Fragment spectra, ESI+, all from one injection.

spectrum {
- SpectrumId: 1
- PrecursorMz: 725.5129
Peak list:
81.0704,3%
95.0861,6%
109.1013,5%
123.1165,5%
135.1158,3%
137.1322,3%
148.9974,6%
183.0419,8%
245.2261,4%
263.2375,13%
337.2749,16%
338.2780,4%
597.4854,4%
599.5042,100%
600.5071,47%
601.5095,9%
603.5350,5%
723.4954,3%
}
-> C41H74O8P+; most likely C41H73O8P as [M+H]+. No structure assigned. Estimated probability 0.98. RT 10.5 min.
Peak assignments: 95.0861: C7H11+; 109.1013: C8H13+; 123.1165: C9H15+; 183.0419: C5H12O5P+; 245.2261: C18H29+; 263.2375: C18H31O+; 599.5042: C39H67O4+; 603.5350: C39H71O4+
Structure candidates for C41H73O8P [M+H]+, most likely first: CCCCCC=CCC=CCCCCCCCC(=O)OCC(COP(=O)(O)OCC)OC(=O)CCCCCCCC=CCC=CCCCCC 0.30; CCC=CCC=CCC=CCCCCCCCCCC(=O)OC(COC(=O)CCCCCCCC=CCCCCCC)COP(=O)(O)OCC 0.09; not listed 0.61

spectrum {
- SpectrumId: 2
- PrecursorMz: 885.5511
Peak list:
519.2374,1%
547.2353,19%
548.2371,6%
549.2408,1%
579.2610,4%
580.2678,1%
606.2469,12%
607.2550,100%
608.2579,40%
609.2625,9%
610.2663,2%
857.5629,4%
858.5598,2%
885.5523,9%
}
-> C55H73N4O6+; most likely C55H72N4O6 as [M+H]+. No structure assigned. Estimated probability 0.90. RT 10.3 min.
Peak assignments: 547.2353: C35H33NO5+•; 606.2469: C35H34N4O6+•; 607.2550: C35H35N4O6+; 885.5523: C55H73N4O6+ (precursor)
Structure candidates for C55H72N4O6 [M+H]+, most likely first: C=CC1=C(C)C2=NC1=CC1=NC(=C(CC)C1=CO)C=c1[nH]c3c(c1C)C(=O)C(C(=O)OC)C=3C1=NC(=C2)C(C)C1CCC(=O)OCC=C(C)CCCC(C)CCCC(C)CCCC(C)C 0.30; C=CC1=C(C)C2=NC1=CC1=NC(=CC3=NC4=C(C5=NC(=C2)C(C)C5CCC(=O)OCC=C(C)CCCC(C)CCCC(C)CCCC(C)C)C(O)(C(=O)OC)C(=O)C4=C3C)C(CC)=C1C 0.07; C=CC1=C2C=C3N=C(C=c4[nH]c5c(c4C)C(=O)C(C(=O)OC)C=5C4=NC(=CC(=N2)C1=CO)C(C)C4CCC(=O)OCC=C(C)CCCC(C)CCCC(C)CCCC(C)C)C(CC)=C3C 0.04; not listed 0.59

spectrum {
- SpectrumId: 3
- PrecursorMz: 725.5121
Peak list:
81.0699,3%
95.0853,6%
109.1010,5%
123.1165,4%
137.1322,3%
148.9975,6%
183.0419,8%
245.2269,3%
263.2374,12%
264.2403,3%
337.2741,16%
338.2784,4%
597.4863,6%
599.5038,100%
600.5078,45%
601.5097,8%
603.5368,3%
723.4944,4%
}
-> C41H74O8P+; most likely C41H73O8P as [M+H]+. No structure assigned. Estimated probability 0.98. RT 10.0 min.
Peak assignments: 95.0853: C7H11+; 109.1010: C8H13+; 123.1165: C9H15+; 183.0419: C5H12O5P+; 263.2374: C18H31O+; 337.2741: C21H37O3+; 599.5038: C39H67O4+
Structure candidates for C41H73O8P [M+H]+, most likely first: CCCCCC=CCC=CCCCCCCCC(=O)OCC(COP(=O)(O)OCC)OC(=O)CCCCCCCC=CCC=CCCCCC 0.30; CCC=CCC=CCC=CCCCCCCCCCC(=O)OC(COC(=O)CCCCCCCC=CCCCCCC)COP(=O)(O)OCC 0.09; not listed 0.61

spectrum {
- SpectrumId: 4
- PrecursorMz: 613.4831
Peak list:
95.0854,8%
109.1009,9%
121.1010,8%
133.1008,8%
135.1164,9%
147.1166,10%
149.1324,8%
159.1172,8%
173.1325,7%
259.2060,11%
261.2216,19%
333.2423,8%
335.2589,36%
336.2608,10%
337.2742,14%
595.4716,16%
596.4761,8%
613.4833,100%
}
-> Ion formula C39H65O5+; adduct and structure open. Likely class: Glycerolipids. Estimated probability 1.00. RT 10.2 min.
Peak assignments: 95.0854: C7H11+; 109.1009: C8H13+; 121.1010: C9H13+; 133.1008: C10H13+; 135.1164: C10H15+; 147.1166: C11H15+; 149.1324: C11H17+; 159.1172: C12H15+; 173.1325: C13H17+; 259.2060: C18H27O+; 261.2216: C18H29O+; 333.2423: C21H33O3+; 337.2742: C21H37O3+; 595.4716: C39H63O4+ loss of H2O; 613.4833: C39H65O5+ (precursor)

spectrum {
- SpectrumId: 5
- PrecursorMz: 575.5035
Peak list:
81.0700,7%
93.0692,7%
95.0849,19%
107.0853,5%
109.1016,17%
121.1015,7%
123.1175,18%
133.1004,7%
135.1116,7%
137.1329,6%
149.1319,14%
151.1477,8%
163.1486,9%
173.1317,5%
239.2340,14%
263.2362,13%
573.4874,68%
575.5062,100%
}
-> Tentative formulas, best first: C37H67O4+ 0.79. If right, neutral C37H66O4, [M+H]+. Under C37H67O4+: main product ions: 263.2362 C18H31O+, 173.1317 C13H17+, 163.1486 C12H19+, 151.1477 C11H19+, 149.1319 C11H17+, 137.1329 C10H17+, 133.1004 C10H13+, 123.1175 C9H15+, 121.1015 C9H13+, 109.1016 C8H13+, 107.0853 C8H11+, 95.0849 C7H11+, 93.0692 C7H9+, 81.0700 C6H9+. RT 11.0 min.

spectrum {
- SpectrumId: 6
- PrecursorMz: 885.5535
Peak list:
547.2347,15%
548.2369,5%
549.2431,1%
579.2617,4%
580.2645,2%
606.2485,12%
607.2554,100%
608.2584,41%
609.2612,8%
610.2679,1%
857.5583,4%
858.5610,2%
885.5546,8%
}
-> C55H73N4O6+; most likely C55H72N4O6 as [M+H]+. No structure assigned. Estimated probability 0.90. RT 10.5 min.
Peak assignments: 607.2554: C35H35N4O6+; 885.5546: C55H73N4O6+ (precursor)
Structure candidates for C55H72N4O6 [M+H]+, most likely first: C=CC1=C(C)C2=NC1=CC1=NC(=C(CC)C1=CO)C=c1[nH]c3c(c1C)C(=O)C(C(=O)OC)C=3C1=NC(=C2)C(C)C1CCC(=O)OCC=C(C)CCCC(C)CCCC(C)CCCC(C)C 0.30; C=CC1=C(C)C2=NC1=CC1=NC(=CC3=NC4=C(C5=NC(=C2)C(C)C5CCC(=O)OCC=C(C)CCCC(C)CCCC(C)CCCC(C)C)C(O)(C(=O)OC)C(=O)C4=C3C)C(CC)=C1C 0.07; C=CC1=C2C=C3N=C(C=c4[nH]c5c(c4C)C(=O)C(C(=O)OC)C=5C4=NC(=CC(=N2)C1=CO)C(C)C4CCC(=O)OCC=C(C)CCCC(C)CCCC(C)CCCC(C)C)C(CC)=C3C 0.04; not listed 0.59

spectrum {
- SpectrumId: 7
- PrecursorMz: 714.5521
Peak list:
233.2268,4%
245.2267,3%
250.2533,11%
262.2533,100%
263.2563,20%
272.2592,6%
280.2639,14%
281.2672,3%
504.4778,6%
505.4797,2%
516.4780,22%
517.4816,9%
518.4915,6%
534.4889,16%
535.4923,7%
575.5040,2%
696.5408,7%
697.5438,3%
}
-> Tentatively the lipid HexCer 34:2;O3 (C40H75NO9, [M+H]+). Estimated probability 0.53. RT 10.0 min.
Peak assignments: 233.2268: C17H29+; 250.2533: C17H32N+; 262.2533: C18H32N+; 280.2639: C18H34NO+; 504.4778: C33H62NO2+; 516.4780: C34H62NO2+; 518.4915: C34H64NO2+; 534.4889: C34H64NO3+; 696.5408: C40H74NO8+ loss of H2O

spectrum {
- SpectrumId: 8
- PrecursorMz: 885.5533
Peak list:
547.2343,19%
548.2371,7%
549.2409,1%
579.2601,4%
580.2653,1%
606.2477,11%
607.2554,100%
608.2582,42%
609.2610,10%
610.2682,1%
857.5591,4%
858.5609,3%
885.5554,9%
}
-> C55H73N4O6+; most likely C55H72N4O6 as [M+H]+. No structure assigned. Estimated probability 0.90. RT 10.3 min.
Peak assignments: 606.2477: C35H34N4O6+•; 607.2554: C35H35N4O6+; 885.5554: C55H73N4O6+ (precursor)
Structure candidates for C55H72N4O6 [M+H]+, most likely first: C=CC1=C(C)C2=NC1=CC1=NC(=C(CC)C1=CO)C=c1[nH]c3c(c1C)C(=O)C(C(=O)OC)C=3C1=NC(=C2)C(C)C1CCC(=O)OCC=C(C)CCCC(C)CCCC(C)CCCC(C)C 0.30; C=CC1=C(C)C2=NC1=CC1=NC(=CC3=NC4=C(C5=NC(=C2)C(C)C5CCC(=O)OCC=C(C)CCCC(C)CCCC(C)CCCC(C)C)C(O)(C(=O)OC)C(=O)C4=C3C)C(CC)=C1C 0.07; C=CC1=C2C=C3N=C(C=c4[nH]c5c(c4C)C(=O)C(C(=O)OC)C=5C4=NC(=CC(=N2)C1=CO)C(C)C4CCC(=O)OCC=C(C)CCCC(C)CCCC(C)CCCC(C)C)C(CC)=C3C 0.04; not listed 0.59

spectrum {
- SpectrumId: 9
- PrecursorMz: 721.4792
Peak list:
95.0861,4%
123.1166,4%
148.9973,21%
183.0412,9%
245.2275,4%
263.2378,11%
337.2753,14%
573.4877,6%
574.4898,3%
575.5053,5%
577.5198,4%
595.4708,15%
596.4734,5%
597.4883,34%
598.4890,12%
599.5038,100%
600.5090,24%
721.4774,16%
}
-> Best ion formula, uncertain: C39H71NaO8P+. RT 11.0 min.

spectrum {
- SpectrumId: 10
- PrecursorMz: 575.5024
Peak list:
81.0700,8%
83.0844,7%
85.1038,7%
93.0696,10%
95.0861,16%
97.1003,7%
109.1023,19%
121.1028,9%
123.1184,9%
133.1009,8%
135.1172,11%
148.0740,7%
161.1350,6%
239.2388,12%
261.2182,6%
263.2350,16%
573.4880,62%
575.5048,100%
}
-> Best ion formula, uncertain: C37H67O4+. This spectrum alone may not be enough to confirm it. RT 10.4 min.

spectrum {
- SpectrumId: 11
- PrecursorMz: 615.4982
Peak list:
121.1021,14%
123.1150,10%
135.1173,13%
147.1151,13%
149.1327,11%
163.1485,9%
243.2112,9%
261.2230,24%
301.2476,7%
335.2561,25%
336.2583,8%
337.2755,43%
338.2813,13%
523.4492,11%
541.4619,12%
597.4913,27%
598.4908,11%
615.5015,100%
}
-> Low-mass fragments fit 149.1327 C11H17+. RT 10.5 min.

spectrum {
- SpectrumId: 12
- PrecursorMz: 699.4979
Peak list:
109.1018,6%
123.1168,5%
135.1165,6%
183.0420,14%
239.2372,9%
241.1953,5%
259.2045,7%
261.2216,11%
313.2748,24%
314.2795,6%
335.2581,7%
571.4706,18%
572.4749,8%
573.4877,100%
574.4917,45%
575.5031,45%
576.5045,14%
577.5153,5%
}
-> Tentatively CCC=CCC=CCC=CCCCCCCCC(=O)OC(COC(=O)CCCCCCCCCCCCCCC)COP(=O)(O)OCC or a related isomer (C39H71O8P, [M+H]+). Likely class: Glycerophospholipids. Estimated probability 0.66. RT 11.0 min.
Peak assignments: 109.1018: C8H13+; 123.1168: C9H15+; 135.1165: C10H15+; 183.0420: C5H12O5P+; 239.2372: C16H31O+; 241.1953: C18H25+; 259.2045: C18H27O+; 261.2216: C18H29O+; 335.2581: C21H35O3+; 571.4706: C37H63O4+; 573.4877: C37H65O4+; 575.5031: C37H67O4+
Structure candidates for C39H71O8P [M+H]+, most likely first: CCC=CCC=CCC=CCCCCCCCC(=O)OC(COC(=O)CCCCCCCCCCCCCCC)COP(=O)(O)OCC 0.66; CCC=CCC=CCC=CCCCCCCCC(=O)OCC(COP(=O)(O)OCC)OC(=O)CCCCCCCCCCCCCCC (in silico) 0.04; not listed 0.30

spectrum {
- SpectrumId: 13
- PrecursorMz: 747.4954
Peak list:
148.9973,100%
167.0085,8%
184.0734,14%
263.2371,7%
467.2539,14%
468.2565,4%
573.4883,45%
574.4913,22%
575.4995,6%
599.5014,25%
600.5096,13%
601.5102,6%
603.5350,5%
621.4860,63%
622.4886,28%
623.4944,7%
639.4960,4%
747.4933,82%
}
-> Likely CCCCCC=CCC=CCCCCCCCC(=O)OCC(COP(=O)(O)OCC)OC(=O)CCCCCCCC=CCC=CCCCCC or a close isomer (C41H73O8P, [M+Na]+). Estimated probability 0.90. RT 10.2 min.
Peak assignments: 148.9973: C2H7NaO4P+; 167.0085: C2H9NaO5P+; 184.0734: C9H12O4+•; 263.2371: C18H31O+; 573.4883: C37H65O4+; 575.4995: C35H68NaO4+; 603.5350: C39H71O4+; 747.4933: C41H73NaO8P+ (precursor)
Structure candidates for C41H73O8P [M+Na]+, most likely first: CCCCCC=CCC=CCCCCCCCC(=O)OCC(COP(=O)(O)OCC)OC(=O)CCCCCCCC=CCC=CCCCCC 0.27; CCCCCC=CCC=CCC=CCC=CCCCC(=O)OC(COC(=O)CCCCCCCCCCCCCCC)COP(=O)(O)OCC 0.12; CCC=CCC=CCC=CCC=CCCC(=O)OC(COC(=O)CCCCCCCCCCCCCCCCCCC)COP(=O)(O)OCC 0.06; not listed 0.55

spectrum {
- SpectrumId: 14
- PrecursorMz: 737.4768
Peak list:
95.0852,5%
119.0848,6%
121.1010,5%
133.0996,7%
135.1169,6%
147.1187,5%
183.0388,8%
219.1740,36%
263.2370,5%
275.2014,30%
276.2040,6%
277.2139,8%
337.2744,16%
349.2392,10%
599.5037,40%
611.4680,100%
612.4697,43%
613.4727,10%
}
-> Low-mass fragments fit 135.1169 C10H15+, 121.1010 C9H13+, 119.0848 C9H11+, 95.0852 C7H11+. RT 10.6 min.

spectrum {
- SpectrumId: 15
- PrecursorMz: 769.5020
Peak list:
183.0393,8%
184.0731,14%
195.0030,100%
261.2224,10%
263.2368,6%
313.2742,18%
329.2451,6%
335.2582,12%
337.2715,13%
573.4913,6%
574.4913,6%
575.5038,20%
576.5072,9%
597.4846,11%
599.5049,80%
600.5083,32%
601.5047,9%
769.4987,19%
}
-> Best ion formula, uncertain: C40H75NaO10P+. Estimated probability 0.60. RT 10.6 min.
Peak assignments: 184.0731: C9H12O4+•; 195.0030: C3H9NaO6P+; 263.2368: C18H31O+; 313.2742: C19H37O3+; 329.2451: C20H34NaO2+; 335.2582: C21H35O3+; 337.2715: C19H38NaO3+; 575.5038: C37H67O4+; 601.5047: C35H69O7+; 769.4987: C40H75NaO10P+ (precursor)

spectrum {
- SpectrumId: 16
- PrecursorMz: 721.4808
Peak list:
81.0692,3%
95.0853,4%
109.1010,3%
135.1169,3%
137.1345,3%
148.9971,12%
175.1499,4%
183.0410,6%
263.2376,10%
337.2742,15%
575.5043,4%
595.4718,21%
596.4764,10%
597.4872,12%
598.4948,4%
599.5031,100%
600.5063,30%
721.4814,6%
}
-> Best ion formula, uncertain: C39H71NaO8P+. RT 10.2 min.

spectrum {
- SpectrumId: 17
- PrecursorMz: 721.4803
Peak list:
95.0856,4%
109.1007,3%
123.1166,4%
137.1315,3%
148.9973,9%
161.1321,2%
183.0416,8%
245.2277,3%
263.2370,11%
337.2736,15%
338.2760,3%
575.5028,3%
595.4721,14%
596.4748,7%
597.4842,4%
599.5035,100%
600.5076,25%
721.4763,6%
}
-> Best ion formula, uncertain: C39H71NaO8P+. RT 10.4 min.

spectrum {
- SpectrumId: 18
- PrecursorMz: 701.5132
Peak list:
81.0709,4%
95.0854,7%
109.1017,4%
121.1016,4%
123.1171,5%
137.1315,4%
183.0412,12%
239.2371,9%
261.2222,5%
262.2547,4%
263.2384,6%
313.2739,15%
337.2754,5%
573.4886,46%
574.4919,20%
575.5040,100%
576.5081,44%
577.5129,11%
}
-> Tentatively 1-palmitoyl-2-linoleoyl-glycero-3-phosphoethanol, CCCCCC=CCC=CCCCCCCCC(=O)OC(COC(=O)CCCCCCCCCCCCCCC)COP(=O)(O)OCC or a related isomer (C39H73O8P, [M+H]+). Likely class: Glycerophospholipids. Estimated probability 0.55. RT 9.7 min.
Peak assignments: 95.0854: C7H11+; 123.1171: C9H15+; 183.0412: C5H12O5P+; 239.2371: C16H31O+; 313.2739: C19H37O3+; 573.4886: C37H65O4+; 575.5040: C37H67O4+
Structure candidates for C39H73O8P [M+H]+, most likely first: 1-palmitoyl-2-linoleoyl-glycero-3-phosphoethanol, CCCCCC=CCC=CCCCCCCCC(=O)OC(COC(=O)CCCCCCCCCCCCCCC)COP(=O)(O)OCC 0.55; CCCCCC=CCC=CCCCCCCCC(=O)OCC(COP(=O)(O)OCC)OC(=O)CCCCCCCCCCCCCCC 0.13; CCCCCC=CCC=CCCCCCCCC(=O)OC(COC(=O)C(C)CCCCCCCCCCCCC)COP(=O)(O)OCC 0.03; not listed 0.29

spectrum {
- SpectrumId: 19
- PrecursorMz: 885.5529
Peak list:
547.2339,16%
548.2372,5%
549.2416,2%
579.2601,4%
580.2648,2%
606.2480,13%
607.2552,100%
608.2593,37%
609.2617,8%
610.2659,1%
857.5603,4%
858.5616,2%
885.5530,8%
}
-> C55H73N4O6+; most likely C55H72N4O6 as [M+H]+. No structure assigned. Estimated probability 0.90. RT 10.4 min.
Peak assignments: 547.2339: C33H31N4O4+; 606.2480: C35H34N4O6+•; 607.2552: C35H35N4O6+; 885.5530: C55H73N4O6+ (precursor)
Structure candidates for C55H72N4O6 [M+H]+, most likely first: C=CC1=C(C)C2=NC1=CC1=NC(=C(CC)C1=CO)C=c1[nH]c3c(c1C)C(=O)C(C(=O)OC)C=3C1=NC(=C2)C(C)C1CCC(=O)OCC=C(C)CCCC(C)CCCC(C)CCCC(C)C 0.30; C=CC1=C(C)C2=NC1=CC1=NC(=CC3=NC4=C(C5=NC(=C2)C(C)C5CCC(=O)OCC=C(C)CCCC(C)CCCC(C)CCCC(C)C)C(O)(C(=O)OC)C(=O)C4=C3C)C(CC)=C1C 0.07; C=CC1=C2C=C3N=C(C=c4[nH]c5c(c4C)C(=O)C(C(=O)OC)C=5C4=NC(=CC(=N2)C1=CO)C(C)C4CCC(=O)OCC=C(C)CCCC(C)CCCC(C)CCCC(C)C)C(CC)=C3C 0.04; not listed 0.59

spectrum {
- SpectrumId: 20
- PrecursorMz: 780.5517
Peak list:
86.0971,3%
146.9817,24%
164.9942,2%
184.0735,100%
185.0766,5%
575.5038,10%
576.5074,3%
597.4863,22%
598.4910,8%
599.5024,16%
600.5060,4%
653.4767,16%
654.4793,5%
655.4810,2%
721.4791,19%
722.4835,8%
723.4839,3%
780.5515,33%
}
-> Best ion formula, uncertain: C42H80NNaO8P+. Estimated probability 0.62. RT 10.1 min.
Peak assignments: 146.9817: C2H5NaO4P+; 575.5038: C37H67O4+; 599.5024: C39H67O4+; 653.4767: C37H68NO6P+•; 721.4791: C39H71NaO8P+ loss of C3H9N; 780.5515: C42H80NNaO8P+ (precursor)

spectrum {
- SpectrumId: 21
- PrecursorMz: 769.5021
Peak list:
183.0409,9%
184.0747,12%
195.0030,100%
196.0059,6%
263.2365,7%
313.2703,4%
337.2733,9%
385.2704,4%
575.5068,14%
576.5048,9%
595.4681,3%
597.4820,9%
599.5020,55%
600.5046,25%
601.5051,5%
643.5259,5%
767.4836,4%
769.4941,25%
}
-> Best ion formula, uncertain: C40H75NaO10P+. Estimated probability 0.60. RT 10.6 min.
Peak assignments: 195.0030: C3H9NaO6P+; 263.2365: C18H31O+; 337.2733: C21H37O3+; 643.5259: C39H72NaO5+; 769.4941: C40H75NaO10P+ (precursor)

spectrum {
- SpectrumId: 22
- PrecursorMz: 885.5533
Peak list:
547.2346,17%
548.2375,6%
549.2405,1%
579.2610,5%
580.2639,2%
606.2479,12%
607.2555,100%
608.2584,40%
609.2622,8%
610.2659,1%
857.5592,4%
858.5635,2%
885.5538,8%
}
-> C55H73N4O6+; most likely C55H72N4O6 as [M+H]+. No structure assigned. Likely class: Tetrapyrroles and derivatives. Estimated probability 0.90. RT 10.5 min.
Peak assignments: 606.2479: C35H34N4O6+•; 607.2555: C35H35N4O6+; 885.5538: C55H73N4O6+ (precursor)
Structure candidates for C55H72N4O6 [M+H]+, most likely first: C=CC1=C(C)C2=NC1=CC1=NC(=C(CC)C1=CO)C=c1[nH]c3c(c1C)C(=O)C(C(=O)OC)C=3C1=NC(=C2)C(C)C1CCC(=O)OCC=C(C)CCCC(C)CCCC(C)CCCC(C)C 0.30; C=CC1=C(C)C2=NC1=CC1=NC(=CC3=NC4=C(C5=NC(=C2)C(C)C5CCC(=O)OCC=C(C)CCCC(C)CCCC(C)CCCC(C)C)C(O)(C(=O)OC)C(=O)C4=C3C)C(CC)=C1C 0.07; C=CC1=C2C=C3N=C(C=c4[nH]c5c(c4C)C(=O)C(C(=O)OC)C=5C4=NC(=CC(=N2)C1=CO)C(C)C4CCC(=O)OCC=C(C)CCCC(C)CCCC(C)CCCC(C)C)C(CC)=C3C 0.04; not listed 0.59

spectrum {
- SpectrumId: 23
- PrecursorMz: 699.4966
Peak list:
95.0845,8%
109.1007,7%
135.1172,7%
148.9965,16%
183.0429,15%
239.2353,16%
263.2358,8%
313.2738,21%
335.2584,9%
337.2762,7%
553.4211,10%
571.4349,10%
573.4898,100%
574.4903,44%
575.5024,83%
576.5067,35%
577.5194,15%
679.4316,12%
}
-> Best ion formula, uncertain: C39H72O8P+. Another ion of the same compound would help confirm this. RT 10.3 min.

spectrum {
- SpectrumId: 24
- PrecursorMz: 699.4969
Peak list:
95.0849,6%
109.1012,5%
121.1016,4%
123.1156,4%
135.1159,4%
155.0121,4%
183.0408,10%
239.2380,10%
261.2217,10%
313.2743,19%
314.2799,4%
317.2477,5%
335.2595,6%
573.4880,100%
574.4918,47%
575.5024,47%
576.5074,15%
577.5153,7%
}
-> Tentatively CCC=CCC=CCC=CCCCCCCCC(=O)OC(COC(=O)CCCCCCCCCCCCCCC)COP(=O)(O)OCC or a related isomer (C39H71O8P, [M+H]+). Likely class: Glycerophospholipids. Estimated probability 0.67. RT 10.9 min.
Peak assignments: 95.0849: C7H11+; 109.1012: C8H13+; 121.1016: C9H13+; 183.0408: C5H12O5P+; 261.2217: C18H29O+; 317.2477: C21H33O2+; 573.4880: C37H65O4+; 575.5024: C37H67O4+
Structure candidates for C39H71O8P [M+H]+, most likely first: CCC=CCC=CCC=CCCCCCCCC(=O)OC(COC(=O)CCCCCCCCCCCCCCC)COP(=O)(O)OCC 0.67; CCC=CCC=CCC=CCCCCCCCC(=O)OCC(COP(=O)(O)OCC)OC(=O)CCCCCCCCCCCCCCC (in silico) 0.04; not listed 0.29

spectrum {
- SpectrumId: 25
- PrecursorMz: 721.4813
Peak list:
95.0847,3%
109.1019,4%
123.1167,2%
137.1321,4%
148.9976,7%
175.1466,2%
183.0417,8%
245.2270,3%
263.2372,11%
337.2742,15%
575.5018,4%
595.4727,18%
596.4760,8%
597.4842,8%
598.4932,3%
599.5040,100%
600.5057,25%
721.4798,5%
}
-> Best ion formula, uncertain: C39H71NaO8P+. RT 10.3 min.

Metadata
Source given for the study: food metagenome
Mass spectrometer: maXis
Method: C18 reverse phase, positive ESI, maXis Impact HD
Material: food
Extract: ethanol-water
Project: GFOP - Food - Plate1-26;28
Repository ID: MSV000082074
